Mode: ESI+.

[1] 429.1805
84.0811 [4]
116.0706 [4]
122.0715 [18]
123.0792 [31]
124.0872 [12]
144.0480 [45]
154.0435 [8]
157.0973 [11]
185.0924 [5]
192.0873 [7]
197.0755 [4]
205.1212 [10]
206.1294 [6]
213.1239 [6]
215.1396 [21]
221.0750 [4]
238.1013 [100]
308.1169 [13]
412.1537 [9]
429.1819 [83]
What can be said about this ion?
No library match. Tentative formulas, best first: C18H29N4O6S+, score 0.75. The first would be C18H28N4O6S as [M+H]+. Assuming C18H29N4O6S+: main product ions: 412.1537 C18H26N3O6S+, 308.1169 C12H22NO6S+, 238.1013 C11H16N3OS+, 221.0750 C11H13N2OS+, 215.1396 C10H19N2O3+, 213.1239 C10H17N2O3+, 206.1294 C11H16N3O+, 192.0873 C7H14NO5+, 185.0924 C8H13N2O3+, 157.0973 C7H13N2O2+, 154.0435 C6H8N3S+, 144.0480 C6H10NOS+, 124.0872 C6H10N3+, 122.0715 C6H8N3+, 84.0811 C5H10N+. Eluted at 0.7 min.

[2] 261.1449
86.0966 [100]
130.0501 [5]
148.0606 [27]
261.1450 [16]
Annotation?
Likely Leu-Glu, CC(C)CC(N)C(=O)NC(CCC(=O)O)C(=O)O or a close isomer (C11H20N2O5, [M+H]+). Class: Carboxylic acids and derivatives. Eluted at 0.7 min.
Peak assignments: 86.0966 C5H12N+ | 130.0501 C5H8NO3+ | 148.0606 C5H10NO4+ | 261.1450 C11H21N2O5+ precursor
Structure candidates for C11H20N2O5 [M+H]+, most likely first: Leu-Glu, CC(C)CC(N)C(=O)NC(CCC(=O)O)C(=O)O, p=0.88 | not listed, p=0.12

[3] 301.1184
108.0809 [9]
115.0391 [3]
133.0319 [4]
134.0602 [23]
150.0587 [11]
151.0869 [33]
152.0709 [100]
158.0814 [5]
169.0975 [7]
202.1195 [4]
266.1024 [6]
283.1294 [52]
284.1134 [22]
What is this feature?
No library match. No formula scored well. By mass alone: 169.0975 C8H13N2O2+, 152.0709 C8H10NO2+, 151.0869 C8H11N2O+, 108.0809 C7H10N+. Eluted at 0.7 min.

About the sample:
Source: Mus musculus
MS platform: Q Exactive
Study design: Fecal metabolomics of mice in four groups combining bile salt hydrolase status (BSH+ or BSH-) with air or intermittent hypoxia exposure. The study asks how hypoxia and bile salt hydrolase activity change the fecal bile acid and metabolite profile.
Material: feces
Dataset: IHCair BSH mouse fecal QE
MassIVE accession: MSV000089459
